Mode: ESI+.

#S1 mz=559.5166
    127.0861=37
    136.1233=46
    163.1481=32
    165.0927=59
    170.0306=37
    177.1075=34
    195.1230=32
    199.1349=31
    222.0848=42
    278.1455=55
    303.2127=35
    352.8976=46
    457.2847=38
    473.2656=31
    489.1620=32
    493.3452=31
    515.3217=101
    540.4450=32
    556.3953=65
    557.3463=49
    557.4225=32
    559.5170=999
Tentative composition C34H68N2NaO2+. This ion alone may not settle the call. RT 628 s.

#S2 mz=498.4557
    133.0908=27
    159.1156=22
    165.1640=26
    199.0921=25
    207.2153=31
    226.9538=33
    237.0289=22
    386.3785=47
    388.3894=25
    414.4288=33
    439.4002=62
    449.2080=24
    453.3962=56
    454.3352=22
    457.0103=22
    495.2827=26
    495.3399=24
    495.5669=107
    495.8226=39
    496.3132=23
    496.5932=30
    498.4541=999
Precursor loses C2H7N to 453.3962. Small ions: 165.1640 C12H21+. No confident formula. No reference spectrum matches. RT 629 s.

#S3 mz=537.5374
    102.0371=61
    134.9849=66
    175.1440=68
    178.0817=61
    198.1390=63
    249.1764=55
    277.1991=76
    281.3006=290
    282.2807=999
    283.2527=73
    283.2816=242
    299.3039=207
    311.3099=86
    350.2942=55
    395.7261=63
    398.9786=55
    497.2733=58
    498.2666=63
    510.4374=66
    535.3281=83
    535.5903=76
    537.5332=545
Ion formula C34H69N2O2+; adduct and structure open. This scan alone may not settle the call. RT 629 s.

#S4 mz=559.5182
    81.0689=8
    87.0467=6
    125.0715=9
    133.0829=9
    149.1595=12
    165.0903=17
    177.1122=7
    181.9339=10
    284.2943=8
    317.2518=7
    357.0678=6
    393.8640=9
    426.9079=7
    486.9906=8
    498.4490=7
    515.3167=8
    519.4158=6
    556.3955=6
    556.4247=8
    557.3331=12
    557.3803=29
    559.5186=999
Tentative composition C34H68N2NaO2+. This ion alone may not settle the call. RT 630 s.

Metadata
Sample origin: Homo sapiens
Acquired on: maXis
Study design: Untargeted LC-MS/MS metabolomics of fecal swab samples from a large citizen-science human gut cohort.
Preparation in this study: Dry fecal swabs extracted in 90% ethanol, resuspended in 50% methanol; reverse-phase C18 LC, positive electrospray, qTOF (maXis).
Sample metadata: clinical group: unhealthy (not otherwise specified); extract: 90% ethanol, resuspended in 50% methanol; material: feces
Data set: AmericanGut3K dataset
